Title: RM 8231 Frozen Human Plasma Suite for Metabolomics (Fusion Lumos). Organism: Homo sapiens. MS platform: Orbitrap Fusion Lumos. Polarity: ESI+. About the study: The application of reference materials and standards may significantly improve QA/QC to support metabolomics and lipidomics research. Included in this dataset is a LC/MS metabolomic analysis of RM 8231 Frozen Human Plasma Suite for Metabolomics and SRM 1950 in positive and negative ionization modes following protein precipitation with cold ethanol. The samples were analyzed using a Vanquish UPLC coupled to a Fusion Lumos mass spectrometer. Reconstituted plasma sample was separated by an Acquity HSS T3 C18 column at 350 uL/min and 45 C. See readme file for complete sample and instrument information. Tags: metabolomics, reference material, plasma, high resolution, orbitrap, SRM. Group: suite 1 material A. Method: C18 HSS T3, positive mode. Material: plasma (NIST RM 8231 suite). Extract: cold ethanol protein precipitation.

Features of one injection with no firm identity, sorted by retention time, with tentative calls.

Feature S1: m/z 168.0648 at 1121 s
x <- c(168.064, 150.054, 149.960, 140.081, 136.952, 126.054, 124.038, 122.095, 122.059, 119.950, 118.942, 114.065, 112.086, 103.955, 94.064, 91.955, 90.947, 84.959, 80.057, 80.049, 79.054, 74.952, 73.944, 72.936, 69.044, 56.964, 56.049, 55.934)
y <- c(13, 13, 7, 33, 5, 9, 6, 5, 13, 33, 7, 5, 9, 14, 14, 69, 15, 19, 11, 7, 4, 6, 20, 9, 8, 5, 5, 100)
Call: Ion formula probably C8H10NO3+. Much of the strong signal is not assigned to this ion.

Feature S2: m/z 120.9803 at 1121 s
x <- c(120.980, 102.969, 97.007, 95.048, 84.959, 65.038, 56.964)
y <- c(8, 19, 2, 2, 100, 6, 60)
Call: Probably not a sample metabolite as such: calcium adduct ion, CaCH5O4+. Estimated probability 0.56.

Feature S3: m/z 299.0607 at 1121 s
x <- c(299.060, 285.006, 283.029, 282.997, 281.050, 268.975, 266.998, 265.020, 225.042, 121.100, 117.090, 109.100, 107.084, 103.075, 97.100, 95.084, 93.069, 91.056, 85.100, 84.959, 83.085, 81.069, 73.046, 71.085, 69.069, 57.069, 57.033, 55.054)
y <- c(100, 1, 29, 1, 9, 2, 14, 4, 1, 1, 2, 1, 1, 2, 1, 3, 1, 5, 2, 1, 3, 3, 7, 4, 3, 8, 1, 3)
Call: Losses from the precursor: H2O to 281.050. Low-mass fragments fit 95.084 C7H11+, 85.100 C6H13+, 83.085 C6H11+, 81.069 C6H9+, 71.085 C5H11+, 69.069 C5H9+, 57.069 C4H9+, 55.054 C4H7+. No confident formula. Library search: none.

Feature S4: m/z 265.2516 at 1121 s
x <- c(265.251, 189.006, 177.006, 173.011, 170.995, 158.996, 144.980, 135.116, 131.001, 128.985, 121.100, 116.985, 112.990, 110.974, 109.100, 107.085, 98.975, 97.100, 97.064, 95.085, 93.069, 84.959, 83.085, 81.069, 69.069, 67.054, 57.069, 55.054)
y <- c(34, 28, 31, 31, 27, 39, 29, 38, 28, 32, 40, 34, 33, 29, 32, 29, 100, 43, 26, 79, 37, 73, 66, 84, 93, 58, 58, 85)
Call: The ion is C18H33O+. Estimated probability 0.96.
Peaks:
- 265.251 = C18H33O+ (precursor)
- 135.116 = C10H15+
- 121.100 = C9H13+
- 109.100 = C8H13+
- 107.085 = C8H11+
- 97.100 = C7H13+
- 97.064 = C6H9O+
- 95.085 = C7H11+
- 93.069 = C7H9+
- 83.085 = C6H11+
- 81.069 = C6H9+
- 69.069 = C5H9+
- 67.054 = C5H7+
- 57.069 = C4H9+
- 55.054 = C4H7+

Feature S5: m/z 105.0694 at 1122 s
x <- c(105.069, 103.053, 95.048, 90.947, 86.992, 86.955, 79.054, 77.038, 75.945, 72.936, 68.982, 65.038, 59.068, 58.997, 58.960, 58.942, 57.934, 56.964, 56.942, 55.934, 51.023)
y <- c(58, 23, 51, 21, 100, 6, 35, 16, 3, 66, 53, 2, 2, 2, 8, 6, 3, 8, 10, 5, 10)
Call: Ion formula probably C8H9+.

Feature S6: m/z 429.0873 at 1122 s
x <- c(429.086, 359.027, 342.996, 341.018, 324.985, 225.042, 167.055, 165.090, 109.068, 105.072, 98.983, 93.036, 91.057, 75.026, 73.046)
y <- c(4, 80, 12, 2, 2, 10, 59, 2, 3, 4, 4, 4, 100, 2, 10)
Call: Reads as siloxane background ion. Estimated probability 0.95.

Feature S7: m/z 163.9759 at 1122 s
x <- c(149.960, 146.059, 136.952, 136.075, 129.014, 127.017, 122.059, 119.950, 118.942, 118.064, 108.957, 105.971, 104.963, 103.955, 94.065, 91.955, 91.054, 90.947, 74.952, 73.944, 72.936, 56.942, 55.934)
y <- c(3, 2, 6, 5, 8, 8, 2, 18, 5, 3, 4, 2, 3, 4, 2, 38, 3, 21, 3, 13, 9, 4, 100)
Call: Reads as inorganic or metal-containing ion. Estimated probability 0.80.

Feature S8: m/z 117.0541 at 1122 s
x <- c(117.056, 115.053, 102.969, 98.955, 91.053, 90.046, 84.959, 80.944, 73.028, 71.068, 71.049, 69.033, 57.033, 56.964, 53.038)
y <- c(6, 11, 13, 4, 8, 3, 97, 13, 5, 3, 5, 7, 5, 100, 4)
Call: Ion formula probably C5H9O3+. This spectrum alone may not be enough to confirm it. Much of the strong signal is not assigned to this ion.

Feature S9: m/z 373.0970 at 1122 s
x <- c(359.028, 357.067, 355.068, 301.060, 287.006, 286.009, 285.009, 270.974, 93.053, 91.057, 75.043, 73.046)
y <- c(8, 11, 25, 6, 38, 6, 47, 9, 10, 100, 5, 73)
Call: Reads as siloxane background ion. Estimated probability 0.95.

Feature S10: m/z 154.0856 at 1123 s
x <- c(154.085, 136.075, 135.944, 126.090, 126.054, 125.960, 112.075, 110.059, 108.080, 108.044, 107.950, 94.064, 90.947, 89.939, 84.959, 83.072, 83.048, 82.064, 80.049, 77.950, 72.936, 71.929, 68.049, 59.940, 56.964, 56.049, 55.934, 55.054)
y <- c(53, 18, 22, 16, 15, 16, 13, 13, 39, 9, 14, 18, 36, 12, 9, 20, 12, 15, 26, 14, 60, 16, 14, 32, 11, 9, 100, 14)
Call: The ion is C8H12NO2+.

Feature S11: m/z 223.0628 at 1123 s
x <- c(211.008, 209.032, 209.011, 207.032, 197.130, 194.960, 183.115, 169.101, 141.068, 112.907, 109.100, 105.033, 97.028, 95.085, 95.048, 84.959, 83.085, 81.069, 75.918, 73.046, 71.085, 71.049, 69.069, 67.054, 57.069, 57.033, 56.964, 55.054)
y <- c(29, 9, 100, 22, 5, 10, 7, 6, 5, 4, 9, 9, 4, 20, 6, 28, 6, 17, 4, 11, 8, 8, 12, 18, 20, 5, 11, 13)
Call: Low-mass fragments fit 95.085 C7H11+, 95.048 C6H7O+, 83.085 C6H11+, 81.069 C6H9+, 71.085 C5H11+, 71.049 C4H7O+, 69.069 C5H9+, 67.054 C5H7+, 57.069 C4H9+, 57.033 C3H5O+, 55.054 C4H7+. No confident formula. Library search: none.

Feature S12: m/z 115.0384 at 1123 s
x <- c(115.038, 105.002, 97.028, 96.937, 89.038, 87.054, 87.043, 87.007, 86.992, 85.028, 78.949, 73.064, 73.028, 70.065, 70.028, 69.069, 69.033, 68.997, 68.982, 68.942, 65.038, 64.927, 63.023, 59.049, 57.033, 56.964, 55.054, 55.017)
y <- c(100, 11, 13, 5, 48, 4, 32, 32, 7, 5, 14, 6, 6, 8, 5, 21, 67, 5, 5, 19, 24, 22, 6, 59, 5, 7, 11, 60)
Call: Losses from the precursor: CO to 87.043, C2H4 to 87.007, CH2O2 to 69.033, C2H4O2 to 55.017. Low-mass fragments fit 97.028 C5H5O2+, 87.043 C4H7O2+, 87.007 C3H3O3+, 85.028 C4H5O2+, 73.028 C3H5O2+, 70.028 C3H4NO+, 69.033 C4H5O+, 65.038 C5H5+, 63.023 C5H3+, 59.049 C3H7O+, 57.033 C3H5O+, 55.054 C4H7+, 55.017 C3H3O+. No confident formula. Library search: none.

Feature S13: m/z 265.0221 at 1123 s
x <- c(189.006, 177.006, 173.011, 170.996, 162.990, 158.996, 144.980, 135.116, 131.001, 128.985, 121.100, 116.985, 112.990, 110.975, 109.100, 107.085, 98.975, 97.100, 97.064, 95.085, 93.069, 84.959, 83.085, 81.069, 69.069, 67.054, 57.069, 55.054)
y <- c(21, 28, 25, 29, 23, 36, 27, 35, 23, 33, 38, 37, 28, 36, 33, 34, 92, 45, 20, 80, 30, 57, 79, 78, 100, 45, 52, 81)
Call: Losses from the precursor: C6H12O6 to 84.959. Low-mass fragments fit 57.069 C4H9+, 55.054 C4H7+. No confident formula. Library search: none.

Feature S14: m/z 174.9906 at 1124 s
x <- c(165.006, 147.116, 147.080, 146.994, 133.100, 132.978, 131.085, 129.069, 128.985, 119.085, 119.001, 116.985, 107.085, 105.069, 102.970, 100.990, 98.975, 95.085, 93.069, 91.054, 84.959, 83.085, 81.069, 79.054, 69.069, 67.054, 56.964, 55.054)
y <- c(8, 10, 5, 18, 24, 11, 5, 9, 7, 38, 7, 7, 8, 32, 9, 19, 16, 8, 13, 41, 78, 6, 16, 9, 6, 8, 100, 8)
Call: Losses from the precursor: C2H2O3 to 100.990. No confident formula. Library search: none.

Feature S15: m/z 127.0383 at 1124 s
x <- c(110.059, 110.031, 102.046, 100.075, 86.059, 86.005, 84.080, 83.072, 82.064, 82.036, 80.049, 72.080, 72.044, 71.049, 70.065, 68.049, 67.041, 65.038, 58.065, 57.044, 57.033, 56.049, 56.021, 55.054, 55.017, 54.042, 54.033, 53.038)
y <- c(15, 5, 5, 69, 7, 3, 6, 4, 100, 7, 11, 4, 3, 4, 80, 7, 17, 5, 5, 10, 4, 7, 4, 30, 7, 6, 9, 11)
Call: Losses from the precursor: C2H2O3 to 53.038. Low-mass fragments fit 65.038 C5H5+, 57.044 C2H5N2+, 55.054 C4H7+, 55.017 C3H3O+, 54.033 C3H4N+, 53.038 C4H5+. No confident formula. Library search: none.
